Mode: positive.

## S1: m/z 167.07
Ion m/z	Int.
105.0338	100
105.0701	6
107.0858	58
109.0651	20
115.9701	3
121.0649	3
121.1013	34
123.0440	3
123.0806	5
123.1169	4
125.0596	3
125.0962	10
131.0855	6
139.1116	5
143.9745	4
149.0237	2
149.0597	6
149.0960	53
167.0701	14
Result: By mass alone: 109.0651 C7H9O+, 107.0858 C8H11+, 105.0701 C8H9+. Eluted at 2.0 min.

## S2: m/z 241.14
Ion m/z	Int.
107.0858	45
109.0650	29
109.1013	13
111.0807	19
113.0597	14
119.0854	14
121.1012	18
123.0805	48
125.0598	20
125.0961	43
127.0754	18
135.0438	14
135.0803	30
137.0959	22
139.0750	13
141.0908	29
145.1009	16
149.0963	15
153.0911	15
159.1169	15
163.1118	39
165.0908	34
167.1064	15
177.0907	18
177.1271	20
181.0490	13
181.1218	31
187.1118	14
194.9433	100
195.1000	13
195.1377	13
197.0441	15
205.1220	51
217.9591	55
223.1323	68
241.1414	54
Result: Unknown. Eluted at 2.0 min.

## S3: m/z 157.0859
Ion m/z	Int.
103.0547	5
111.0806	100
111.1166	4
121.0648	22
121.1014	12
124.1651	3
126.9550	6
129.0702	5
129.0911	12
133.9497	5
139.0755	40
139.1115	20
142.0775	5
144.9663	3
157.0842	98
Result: By mass alone: 139.0755 C8H11O2+, 129.0911 C7H13O2+, 111.0806 C7H11O+. Eluted at 2.0 min.

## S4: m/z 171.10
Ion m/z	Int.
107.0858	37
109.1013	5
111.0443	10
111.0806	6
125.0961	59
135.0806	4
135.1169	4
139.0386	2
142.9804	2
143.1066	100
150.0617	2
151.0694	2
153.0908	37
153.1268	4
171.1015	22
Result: By mass alone: 143.1066 C8H15O2+, 125.0961 C8H13O+, 111.0806 C7H11O+, 111.0443 C6H7O2+, 107.0858 C8H11+. Eluted at 2.1 min.

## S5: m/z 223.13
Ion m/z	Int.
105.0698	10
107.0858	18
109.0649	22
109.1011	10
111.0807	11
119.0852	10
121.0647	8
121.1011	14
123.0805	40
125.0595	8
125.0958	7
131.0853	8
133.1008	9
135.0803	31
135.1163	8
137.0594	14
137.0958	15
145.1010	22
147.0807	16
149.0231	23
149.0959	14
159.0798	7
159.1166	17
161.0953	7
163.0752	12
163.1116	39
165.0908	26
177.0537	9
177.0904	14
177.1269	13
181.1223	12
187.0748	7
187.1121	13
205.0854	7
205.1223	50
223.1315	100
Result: By mass alone: 149.0959 C10H13O+, 125.0958 C8H13O+, 111.0807 C7H11O+, 109.1011 C8H13+. Eluted at 2.1 min.

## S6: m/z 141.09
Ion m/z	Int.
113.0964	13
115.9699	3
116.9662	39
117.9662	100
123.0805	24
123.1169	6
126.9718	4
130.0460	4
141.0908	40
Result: By mass alone: 123.0805 C8H11O+, 113.0964 C7H13O+. Eluted at 2.1 min.

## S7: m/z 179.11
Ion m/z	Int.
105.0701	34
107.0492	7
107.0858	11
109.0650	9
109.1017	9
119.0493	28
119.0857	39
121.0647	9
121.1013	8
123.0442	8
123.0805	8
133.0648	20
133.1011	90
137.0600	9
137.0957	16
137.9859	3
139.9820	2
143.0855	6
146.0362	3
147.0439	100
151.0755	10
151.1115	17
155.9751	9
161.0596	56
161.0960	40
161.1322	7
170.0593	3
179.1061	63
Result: Unknown. Eluted at 2.1 min.

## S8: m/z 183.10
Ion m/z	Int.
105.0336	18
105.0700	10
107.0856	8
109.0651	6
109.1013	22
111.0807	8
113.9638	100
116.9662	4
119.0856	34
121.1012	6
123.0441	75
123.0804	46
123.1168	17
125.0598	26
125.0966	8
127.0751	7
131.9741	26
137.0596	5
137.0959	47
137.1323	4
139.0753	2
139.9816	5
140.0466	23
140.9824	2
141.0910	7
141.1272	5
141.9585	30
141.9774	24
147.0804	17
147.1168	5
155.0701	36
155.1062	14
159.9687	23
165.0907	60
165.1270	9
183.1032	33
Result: By mass alone: 155.0701 C8H11O3+, 137.0959 C9H13O+, 123.0804 C8H11O+, 123.0441 C7H7O2+, 119.0856 C9H11+. Eluted at 2.1 min.

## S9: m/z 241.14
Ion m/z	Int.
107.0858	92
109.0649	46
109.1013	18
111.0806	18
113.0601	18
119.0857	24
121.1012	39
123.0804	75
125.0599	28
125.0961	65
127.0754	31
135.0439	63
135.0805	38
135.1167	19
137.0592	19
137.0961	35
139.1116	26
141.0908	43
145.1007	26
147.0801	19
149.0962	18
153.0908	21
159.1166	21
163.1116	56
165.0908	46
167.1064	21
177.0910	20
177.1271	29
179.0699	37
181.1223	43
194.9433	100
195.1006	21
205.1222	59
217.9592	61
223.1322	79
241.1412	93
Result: Unknown. Eluted at 2.1 min.

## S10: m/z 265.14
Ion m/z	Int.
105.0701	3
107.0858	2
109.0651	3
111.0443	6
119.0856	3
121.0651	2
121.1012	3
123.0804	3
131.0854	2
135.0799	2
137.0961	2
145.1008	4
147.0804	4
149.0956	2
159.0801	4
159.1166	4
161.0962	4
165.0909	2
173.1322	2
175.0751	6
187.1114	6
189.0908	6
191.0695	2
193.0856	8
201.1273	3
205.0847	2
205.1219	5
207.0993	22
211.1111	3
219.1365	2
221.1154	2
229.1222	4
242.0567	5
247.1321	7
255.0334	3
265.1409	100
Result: By mass alone: 137.0961 C9H13O+, 123.0804 C8H11O+, 111.0443 C6H7O2+, 109.0651 C7H9O+, 107.0858 C8H11+. Eluted at 2.2 min.

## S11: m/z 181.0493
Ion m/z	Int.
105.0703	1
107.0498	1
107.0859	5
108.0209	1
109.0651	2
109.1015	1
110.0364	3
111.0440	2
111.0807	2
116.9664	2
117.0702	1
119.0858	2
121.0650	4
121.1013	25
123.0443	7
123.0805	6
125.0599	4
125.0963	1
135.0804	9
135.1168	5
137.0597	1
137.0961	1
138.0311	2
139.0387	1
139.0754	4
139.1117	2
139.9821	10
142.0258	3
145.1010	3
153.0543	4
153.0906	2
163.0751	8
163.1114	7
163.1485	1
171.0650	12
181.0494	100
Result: By mass alone: 153.0543 C8H9O3+, 125.0599 C7H9O2+, 123.0443 C7H7O2+, 121.0650 C8H9O+, 109.0651 C7H9O+. Eluted at 2.2 min.

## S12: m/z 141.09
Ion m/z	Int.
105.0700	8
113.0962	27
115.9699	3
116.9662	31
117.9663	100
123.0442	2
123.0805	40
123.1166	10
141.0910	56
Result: By mass alone: 123.0805 C8H11O+, 113.0962 C7H13O+. Eluted at 2.2 min.

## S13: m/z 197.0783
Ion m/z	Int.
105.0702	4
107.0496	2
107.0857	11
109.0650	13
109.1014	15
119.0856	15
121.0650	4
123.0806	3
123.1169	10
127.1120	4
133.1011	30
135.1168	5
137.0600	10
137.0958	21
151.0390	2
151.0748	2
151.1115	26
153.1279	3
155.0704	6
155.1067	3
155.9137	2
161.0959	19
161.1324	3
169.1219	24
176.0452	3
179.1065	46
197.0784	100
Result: By mass alone: 155.0704 C8H11O3+. Eluted at 2.2 min.

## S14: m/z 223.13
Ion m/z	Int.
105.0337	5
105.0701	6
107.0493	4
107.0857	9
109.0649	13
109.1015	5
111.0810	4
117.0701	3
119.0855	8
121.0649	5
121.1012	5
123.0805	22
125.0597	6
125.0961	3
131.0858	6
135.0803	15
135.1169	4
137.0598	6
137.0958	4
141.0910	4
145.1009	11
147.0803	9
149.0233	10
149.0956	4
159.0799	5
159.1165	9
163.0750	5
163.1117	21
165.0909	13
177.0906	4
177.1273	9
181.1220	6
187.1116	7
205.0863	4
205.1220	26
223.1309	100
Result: By mass alone: 149.0956 C10H13O+, 141.0910 C8H13O2+, 125.0961 C8H13O+, 111.0810 C7H11O+, 109.1015 C8H13+. Eluted at 2.2 min.

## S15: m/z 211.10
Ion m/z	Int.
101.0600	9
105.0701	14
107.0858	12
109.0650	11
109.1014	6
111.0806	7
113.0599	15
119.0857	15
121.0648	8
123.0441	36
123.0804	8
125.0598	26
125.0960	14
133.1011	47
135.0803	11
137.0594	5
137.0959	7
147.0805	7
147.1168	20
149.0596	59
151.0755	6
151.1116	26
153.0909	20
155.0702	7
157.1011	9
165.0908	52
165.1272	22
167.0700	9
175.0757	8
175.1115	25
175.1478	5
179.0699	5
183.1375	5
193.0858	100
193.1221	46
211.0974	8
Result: By mass alone: 147.1168 C11H15+, 133.1011 C10H13+, 119.0857 C9H11+, 107.0858 C8H11+, 105.0701 C8H9+. Eluted at 2.2 min.

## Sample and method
The study covers: Homo sapiens, Felis catus
Instrument: qExactive
Extract: 70% methanol swab extract
Method: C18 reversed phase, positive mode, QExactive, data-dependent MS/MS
Title: Fermentation Festival Samples GNPS
Tags: Fermentation
MassIVE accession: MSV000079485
